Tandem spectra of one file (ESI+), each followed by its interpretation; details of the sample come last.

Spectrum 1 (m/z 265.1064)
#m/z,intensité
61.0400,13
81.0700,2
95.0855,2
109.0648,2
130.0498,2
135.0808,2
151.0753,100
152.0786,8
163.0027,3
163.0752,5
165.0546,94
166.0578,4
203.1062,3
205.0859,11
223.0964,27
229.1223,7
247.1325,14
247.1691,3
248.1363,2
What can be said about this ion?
C14H17O5+; most likely C14H16O5 as [M+H]+. No structure assigned. Confidence 0.72. RT = 3.7 min.
Fragment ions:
- 151.0753: C9H11O2+
- 163.0752: C10H11O2+
- 165.0546: C9H9O3+
- 205.0859: C12H13O3+
- 223.0964: C12H15O4+

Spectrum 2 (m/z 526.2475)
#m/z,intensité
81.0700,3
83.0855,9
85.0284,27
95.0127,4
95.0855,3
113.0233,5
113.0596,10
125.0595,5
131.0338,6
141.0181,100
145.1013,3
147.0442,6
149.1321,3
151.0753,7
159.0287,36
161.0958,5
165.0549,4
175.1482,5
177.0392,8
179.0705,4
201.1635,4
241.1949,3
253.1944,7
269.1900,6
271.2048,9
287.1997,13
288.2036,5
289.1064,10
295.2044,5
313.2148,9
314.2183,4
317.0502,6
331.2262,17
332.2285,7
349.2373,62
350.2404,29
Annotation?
C22H40NO13+; most likely C22H36O13 as [M+NH4]+. No structure assigned. This scan alone may not settle the call. Confidence 0.86. RT = 3.7 min.
Fragment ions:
- 83.0855: C6H11+
- 85.0284: C4H5O2+
- 95.0127: C5H3O2+
- 113.0233: C5H5O3+
- 113.0596: C6H9O2+
- 125.0595: C7H9O2+
- 131.0338: C5H7O4+
- 141.0181: C6H5O4+
- 147.0442: C9H7O2+
- 151.0753: C9H11O2+
- 159.0287: C6H7O5+
- 161.0958: C11H13O+
- 165.0549: C9H9O3+
- 175.1482: C13H19+
- 177.0392: C6H9O6+
- 179.0705: C10H11O3+
- 201.1635: C15H21+
- 253.1944: C19H25+
- 269.1900: C19H25O+
- 271.2048: C19H27O+
- 287.1997: C19H27O2+
- 289.1064: C16H17O5+
- 295.2044: C21H27O+
- 313.2148: C21H29O2+
- 331.2262: C21H31O3+
- 349.2373: C21H33O4+

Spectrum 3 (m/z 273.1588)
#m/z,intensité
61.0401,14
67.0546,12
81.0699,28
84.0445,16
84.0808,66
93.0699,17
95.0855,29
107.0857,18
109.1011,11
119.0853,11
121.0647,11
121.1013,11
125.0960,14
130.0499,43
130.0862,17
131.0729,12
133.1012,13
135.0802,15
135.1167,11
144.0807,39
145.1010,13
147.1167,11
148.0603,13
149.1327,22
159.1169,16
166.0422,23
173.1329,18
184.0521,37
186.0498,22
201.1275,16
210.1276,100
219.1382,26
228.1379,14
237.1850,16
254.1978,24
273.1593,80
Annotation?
C16H21N2O2+; most likely C16H20N2O2 as [M+H]+. No structure assigned. This scan alone may not settle the call. Confidence 0.83. RT = 3.7 min.
Fragment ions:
- 67.0546: C5H7+
- 81.0699: C6H9+
- 84.0445: C4H6NO+
- 84.0808: C5H10N+
- 93.0699: C7H9+
- 95.0855: C7H11+
- 107.0857: C8H11+
- 109.1011: C8H13+
- 119.0853: C9H11+
- 121.0647: C8H9O+
- 121.1013: C9H13+
- 125.0960: C8H13O+
- 130.0862: C6H12NO2+
- 131.0729: C9H9N+•
- 133.1012: C10H13+
- 135.0802: C9H11O+
- 135.1167: C10H15+
- 144.0807: C10H10N+
- 145.1010: C11H13+
- 147.1167: C11H15+
- 149.1327: C11H17+
- 159.1169: C12H15+
- 173.1329: C13H17+
- 184.0521: C12H8O2+•
- 201.1275: C14H17O+
- 210.1276: C15H16N+
- 219.1382: C14H19O2+
- 228.1379: C15H18NO+
- 273.1593: C16H21N2O2+ (precursor)

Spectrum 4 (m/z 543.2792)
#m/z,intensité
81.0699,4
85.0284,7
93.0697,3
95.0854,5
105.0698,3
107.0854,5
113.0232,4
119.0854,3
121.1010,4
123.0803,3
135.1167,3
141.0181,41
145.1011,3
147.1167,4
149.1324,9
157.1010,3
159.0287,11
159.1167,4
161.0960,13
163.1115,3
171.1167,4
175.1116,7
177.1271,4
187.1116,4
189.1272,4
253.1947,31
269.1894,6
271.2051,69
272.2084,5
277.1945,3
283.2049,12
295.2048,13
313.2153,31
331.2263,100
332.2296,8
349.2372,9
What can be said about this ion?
[M+H]+ of C27H42O11; a weak lead is Cortolone-3-glucuronide, CC12CC(OC3OC(C(=O)O)C(O)C(O)C3O)CCC1CCC1C2C(=O)CC2(C)C1CCC2(O)C(O)CO or something close to it. Confidence 0.51. RT = 3.7 min.
Fragment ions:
- 81.0699: C6H9+
- 85.0284: C4H5O2+
- 95.0854: C7H11+
- 107.0854: C8H11+
- 113.0232: C5H5O3+
- 121.1010: C9H13+
- 141.0181: C6H5O4+
- 147.1167: C11H15+
- 149.1324: C11H17+
- 159.0287: C6H7O5+
- 161.0960: C11H13O+
- 175.1116: C12H15O+
- 253.1947: C19H25+
- 269.1894: C19H25O+
- 271.2051: C19H27O+
- 283.2049: C20H27O+
- 295.2048: C21H27O+
- 313.2153: C21H29O2+
- 331.2263: C21H31O3+
- 349.2372: C21H33O4+
Possible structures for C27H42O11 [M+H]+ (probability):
- CC12CCC(OC3OC(C(=O)O)C(O)C(O)C3O)CC1CCC1C2C(=O)CC2(C)C1CCC2(O)C(O)CO 0.23
- Cortolone-3-glucuronide, CC12CC(OC3OC(C(=O)O)C(O)C(O)C3O)CCC1CCC1C2C(=O)CC2(C)C1CCC2(O)C(O)CO 0.13
- CC12CCC(O)CC1CCC1C2C(O)CC2(C)C1CCC2(O)C(=O)COC1OC(C(=O)O)C(O)C(O)C1O 0.05
- something else 0.59

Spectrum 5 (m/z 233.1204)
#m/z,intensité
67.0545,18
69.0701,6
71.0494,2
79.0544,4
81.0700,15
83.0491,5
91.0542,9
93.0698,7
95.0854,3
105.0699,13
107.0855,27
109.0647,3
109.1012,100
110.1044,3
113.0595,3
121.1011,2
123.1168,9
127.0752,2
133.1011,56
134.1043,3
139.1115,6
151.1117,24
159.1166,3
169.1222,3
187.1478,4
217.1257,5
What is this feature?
Ranked ion formulas (unconfirmed): C11H21O3S+, score 0.72. Assuming C11H21O3S+: fragments: 151.1117 C10H15O+, 139.1115 C9H15O+, 133.1011 C10H13+, 123.1168 C9H15+, 109.1012 C8H13+, 107.0855 C8H11+, 105.0699 C8H9+, 93.0698 C7H9+, 91.0542 C7H7+, 83.0491 C5H7O+, 81.0700 C6H9+, 69.0701 C5H9+, 67.0545 C5H7+. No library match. RT = 3.7 min

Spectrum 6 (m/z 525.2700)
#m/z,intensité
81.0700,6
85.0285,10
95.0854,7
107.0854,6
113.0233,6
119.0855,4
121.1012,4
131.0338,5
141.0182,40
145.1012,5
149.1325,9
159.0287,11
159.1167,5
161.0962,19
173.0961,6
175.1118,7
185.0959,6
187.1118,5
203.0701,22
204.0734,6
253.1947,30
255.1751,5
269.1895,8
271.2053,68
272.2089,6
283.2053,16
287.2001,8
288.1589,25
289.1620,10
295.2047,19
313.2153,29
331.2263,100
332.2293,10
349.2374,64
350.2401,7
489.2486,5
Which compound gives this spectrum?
[M+H]+ of C27H40O10; a weak lead is CC12CC(=O)C3C(CCC4CC(O)CCC43C)C1CCC2C(=O)COC1OC(C(=O)O)C(O)C(O)C1O or something close to it. Confidence 0.50. RT = 3.7 min.
Fragment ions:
- 81.0700: C6H9+
- 85.0285: C4H5O2+
- 95.0854: C7H11+
- 107.0854: C8H11+
- 113.0233: C5H5O3+
- 119.0855: C9H11+
- 121.1012: C9H13+
- 131.0338: C5H7O4+
- 141.0182: C6H5O4+
- 145.1012: C11H13+
- 149.1325: C11H17+
- 159.0287: C6H7O5+
- 159.1167: C12H15+
- 161.0962: C11H13O+
- 173.0961: C12H13O+
- 175.1118: C12H15O+
- 185.0959: C13H13O+
- 187.1118: C13H15O+
- 203.0701: C12H11O3+
- 253.1947: C19H25+
- 255.1751: C18H23O+
- 269.1895: C19H25O+
- 271.2053: C19H27O+
- 283.2053: C20H27O+
- 287.2001: C19H27O2+
- 295.2047: C21H27O+
- 313.2153: C21H29O2+
- 331.2263: C21H31O3+
- 349.2374: C21H33O4+
- 489.2486: C27H37O8+
Possible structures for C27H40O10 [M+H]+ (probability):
- CC12CC(=O)C3C(CCC4CC(O)CCC43C)C1CCC2C(=O)COC1OC(C(=O)O)C(O)C(O)C1O 0.28
- something else 0.72

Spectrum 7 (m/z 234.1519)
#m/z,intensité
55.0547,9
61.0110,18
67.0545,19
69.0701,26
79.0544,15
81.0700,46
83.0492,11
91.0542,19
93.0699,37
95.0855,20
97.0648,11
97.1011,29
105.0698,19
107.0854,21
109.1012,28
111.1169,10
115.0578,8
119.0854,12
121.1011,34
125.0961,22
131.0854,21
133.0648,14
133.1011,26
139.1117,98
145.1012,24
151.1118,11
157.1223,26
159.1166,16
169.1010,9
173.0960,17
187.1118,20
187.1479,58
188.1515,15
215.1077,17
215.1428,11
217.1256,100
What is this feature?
Best ion formula, uncertain: C11H24NO2S+. Confidence 0.56. RT = 3.7 min.
Fragment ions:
- 55.0547: C4H7+
- 61.0110: C2H5S+
- 67.0545: C5H7+
- 69.0701: C5H9+
- 79.0544: C6H7+
- 81.0700: C6H9+
- 83.0492: C5H7O+
- 91.0542: C7H7+
- 93.0699: C7H9+
- 95.0855: C7H11+
- 97.0648: C6H9O+
- 97.1011: C7H13+
- 105.0698: C8H9+
- 107.0854: C8H11+
- 109.1012: C8H13+
- 111.1169: C8H15+
- 115.0578: C6H11S+
- 119.0854: C9H11+
- 121.1011: C9H13+
- 125.0961: C8H13O+
- 133.1011: C10H13+
- 139.1117: C9H15O+
- 151.1118: C10H15O+
- 157.1223: C9H17O2+
- 217.1256: C11H21O2S+

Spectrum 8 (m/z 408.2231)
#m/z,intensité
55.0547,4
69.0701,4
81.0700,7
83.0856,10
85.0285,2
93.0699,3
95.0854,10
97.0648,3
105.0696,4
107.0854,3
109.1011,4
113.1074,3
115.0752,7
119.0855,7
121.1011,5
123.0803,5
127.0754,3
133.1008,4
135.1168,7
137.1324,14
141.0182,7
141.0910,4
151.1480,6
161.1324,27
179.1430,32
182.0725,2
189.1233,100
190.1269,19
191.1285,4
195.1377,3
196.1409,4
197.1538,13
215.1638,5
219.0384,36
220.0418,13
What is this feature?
Composition C18H34NO9+; not identified further. This scan alone may not settle the call. RT = 3.7 min

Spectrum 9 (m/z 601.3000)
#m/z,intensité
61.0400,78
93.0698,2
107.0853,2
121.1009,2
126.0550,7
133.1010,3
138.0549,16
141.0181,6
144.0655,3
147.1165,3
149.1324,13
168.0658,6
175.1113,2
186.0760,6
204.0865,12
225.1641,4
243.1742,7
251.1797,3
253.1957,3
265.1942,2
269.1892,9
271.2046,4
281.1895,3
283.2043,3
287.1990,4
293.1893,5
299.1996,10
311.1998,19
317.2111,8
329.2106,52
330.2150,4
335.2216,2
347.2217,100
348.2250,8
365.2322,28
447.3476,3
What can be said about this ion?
Small ions: 168.0658 C8H10NO3+, 149.1324 C11H17+, 138.0549 C7H8NO2+, 126.0550 C6H8NO2+. No formula scored well. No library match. RT = 3.7 min

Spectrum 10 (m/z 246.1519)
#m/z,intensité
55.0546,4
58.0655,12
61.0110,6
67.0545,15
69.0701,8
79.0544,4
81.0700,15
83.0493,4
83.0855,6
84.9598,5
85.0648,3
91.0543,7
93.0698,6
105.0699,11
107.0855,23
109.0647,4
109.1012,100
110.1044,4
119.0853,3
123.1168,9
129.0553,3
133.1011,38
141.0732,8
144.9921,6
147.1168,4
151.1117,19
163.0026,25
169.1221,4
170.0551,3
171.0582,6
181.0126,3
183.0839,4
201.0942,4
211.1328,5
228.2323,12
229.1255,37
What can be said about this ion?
C12H24NO2S+; most likely C12H20O2S as [M+NH4]+. No structure assigned. Confidence 0.77. RT = 3.7 min.
Fragment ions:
- 55.0546: C4H7+
- 61.0110: C2H5S+
- 67.0545: C5H7+
- 69.0701: C5H9+
- 79.0544: C6H7+
- 81.0700: C6H9+
- 83.0855: C6H11+
- 91.0543: C7H7+
- 93.0698: C7H9+
- 105.0699: C8H9+
- 107.0855: C8H11+
- 109.1012: C8H13+
- 123.1168: C9H15+
- 133.1011: C10H13+
- 141.0732: C8H13S+
- 147.1168: C11H15+
- 151.1117: C10H15O+
- 229.1255: C12H21O2S+

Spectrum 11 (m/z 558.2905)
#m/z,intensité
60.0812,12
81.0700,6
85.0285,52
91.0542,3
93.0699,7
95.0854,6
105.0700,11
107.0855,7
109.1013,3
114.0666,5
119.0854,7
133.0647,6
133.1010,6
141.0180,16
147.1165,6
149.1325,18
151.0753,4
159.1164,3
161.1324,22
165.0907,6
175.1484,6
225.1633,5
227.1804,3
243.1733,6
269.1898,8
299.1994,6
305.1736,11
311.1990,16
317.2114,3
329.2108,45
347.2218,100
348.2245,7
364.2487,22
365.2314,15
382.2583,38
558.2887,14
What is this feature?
Best ion formula, uncertain: C27H44NO11+. Confidence 0.89. RT = 3.7 min.
Fragment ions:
- 81.0700: C6H9+
- 85.0285: C4H5O2+
- 93.0699: C7H9+
- 95.0854: C7H11+
- 105.0700: C8H9+
- 107.0855: C8H11+
- 119.0854: C9H11+
- 133.0647: C9H9O+
- 133.1010: C10H13+
- 141.0180: C6H5O4+
- 147.1165: C11H15+
- 149.1325: C11H17+
- 161.1324: C12H17+
- 165.0907: C10H13O2+
- 175.1484: C13H19+
- 225.1633: C17H21+
- 243.1733: C17H23O+
- 269.1898: C19H25O+
- 299.1994: C20H27O2+
- 305.1736: C18H25O4+
- 329.2108: C21H29O3+
- 347.2218: C21H31O4+
- 364.2487: C21H34NO4+
- 365.2314: C21H33O5+
- 382.2583: C21H36NO5+
- 558.2887: C27H44NO11+ (precursor)

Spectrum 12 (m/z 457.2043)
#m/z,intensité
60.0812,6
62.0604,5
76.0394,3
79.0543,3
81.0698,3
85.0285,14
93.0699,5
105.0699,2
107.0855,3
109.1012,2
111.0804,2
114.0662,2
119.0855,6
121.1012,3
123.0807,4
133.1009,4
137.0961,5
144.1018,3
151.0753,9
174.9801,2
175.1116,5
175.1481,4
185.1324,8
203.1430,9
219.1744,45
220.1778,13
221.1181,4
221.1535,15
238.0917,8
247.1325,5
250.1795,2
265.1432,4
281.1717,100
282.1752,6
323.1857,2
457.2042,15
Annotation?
Best ion formula, uncertain: C20H34NaO10+. Another ion of the same compound would help confirm this. Confidence 0.76. RT = 3.8 min.
Fragment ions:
- 85.0285: C4H5O2+
- 93.0699: C7H9+
- 119.0855: C9H11+
- 137.0961: C9H13O+
- 151.0753: C9H11O2+
- 175.1116: C12H15O+
- 175.1481: C13H19+
- 185.1324: C14H17+
- 203.1430: C14H19O+
- 219.1744: C15H23O+
- 221.1181: C13H17O3+
- 221.1535: C14H21O2+
- 247.1325: C15H19O3+
- 265.1432: C15H21O4+
- 281.1717: C14H26NaO4+
- 457.2042: C20H34NaO10+ (precursor)

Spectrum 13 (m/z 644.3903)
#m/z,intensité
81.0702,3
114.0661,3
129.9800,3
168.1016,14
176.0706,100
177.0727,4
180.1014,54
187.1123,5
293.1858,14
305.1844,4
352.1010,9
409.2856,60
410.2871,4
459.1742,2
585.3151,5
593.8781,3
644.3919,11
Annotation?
Ranked ion formulas (unconfirmed): C35H54N3O8+, score 0.19. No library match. RT = 3.8 min

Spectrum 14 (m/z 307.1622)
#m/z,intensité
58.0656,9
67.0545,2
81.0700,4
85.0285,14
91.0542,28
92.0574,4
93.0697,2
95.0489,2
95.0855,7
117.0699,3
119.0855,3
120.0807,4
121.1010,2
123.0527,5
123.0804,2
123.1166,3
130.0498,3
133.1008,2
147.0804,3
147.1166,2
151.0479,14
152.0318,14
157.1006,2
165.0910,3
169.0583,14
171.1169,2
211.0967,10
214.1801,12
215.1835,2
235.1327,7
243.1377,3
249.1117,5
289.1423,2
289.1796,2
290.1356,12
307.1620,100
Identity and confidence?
C14H24N2NaO4+; most likely C14H24N2O4 as [M+Na]+. No structure assigned. Class: Carboxylic acids and derivatives. This scan alone may not settle the call. Confidence 0.92. RT = 3.8 min.
Fragment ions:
- 58.0656: C3H8N+
- 67.0545: C5H7+
- 81.0700: C6H9+
- 85.0285: C4H5O2+
- 91.0542: C7H7+
- 93.0697: C7H9+
- 95.0489: C6H7O+
- 95.0855: C7H11+
- 117.0699: C9H9+
- 119.0855: C9H11+
- 120.0807: C8H10N+
- 121.1010: C9H13+
- 123.0527: C4H8N2NaO+
- 123.0804: C8H11O+
- 123.1166: C9H15+
- 130.0498: C5H8NO3+
- 133.1008: C10H13+
- 147.0804: C10H11O+
- 147.1166: C11H15+
- 151.0479: C5H8N2NaO2+
- 152.0318: C5H7NNaO3+
- 157.1006: C12H13+
- 165.0910: C10H13O2+
- 169.0583: C5H10N2NaO3+
- 171.1169: C13H15+
- 211.0967: C11H15O4+
- 214.1801: C12H24NO2+
- 235.1327: C14H19O3+
- 290.1356: C14H21NNaO4+
- 307.1620: C14H24N2NaO4+ (precursor)

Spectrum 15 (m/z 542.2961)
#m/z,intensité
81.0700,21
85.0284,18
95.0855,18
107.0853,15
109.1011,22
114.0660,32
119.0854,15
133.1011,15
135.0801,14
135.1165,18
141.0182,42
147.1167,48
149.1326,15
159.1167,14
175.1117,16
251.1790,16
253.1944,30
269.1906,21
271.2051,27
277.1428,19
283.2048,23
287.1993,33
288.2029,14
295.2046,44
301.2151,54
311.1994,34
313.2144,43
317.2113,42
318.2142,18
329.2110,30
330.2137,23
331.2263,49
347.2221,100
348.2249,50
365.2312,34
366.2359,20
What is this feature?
Best ion formula, uncertain: C27H44NO10+. Another ion of the same compound would help confirm this. Confidence 0.56. RT = 3.8 min.
Fragment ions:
- 81.0700: C6H9+
- 85.0284: C4H5O2+
- 95.0855: C7H11+
- 107.0853: C8H11+
- 109.1011: C8H13+
- 119.0854: C9H11+
- 133.1011: C10H13+
- 135.0801: C9H11O+
- 135.1165: C10H15+
- 141.0182: C6H5O4+
- 147.1167: C11H15+
- 149.1326: C11H17+
- 159.1167: C12H15+
- 175.1117: C12H15O+
- 251.1790: C19H23+
- 253.1944: C19H25+
- 269.1906: C19H25O+
- 271.2051: C19H27O+
- 277.1428: C16H21O4+
- 283.2048: C20H27O+
- 287.1993: C19H27O2+
- 295.2046: C21H27O+
- 301.2151: C20H29O2+
- 317.2113: C20H29O3+
- 329.2110: C21H29O3+
- 331.2263: C21H31O3+
- 347.2221: C21H31O4+
- 365.2312: C21H33O5+

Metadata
Sample origin: Homo sapiens
MS platform: Q Exactive
Preparation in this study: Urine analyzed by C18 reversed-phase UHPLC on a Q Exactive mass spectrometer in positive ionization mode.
Clinical group: healthy
Material: urine
Method: C18 RP-UHPLC positive mode, Q Exactive
Title: SEED Grants - - Urine
Keywords: GNPS, Urine, SEED Grants, Metabolomics
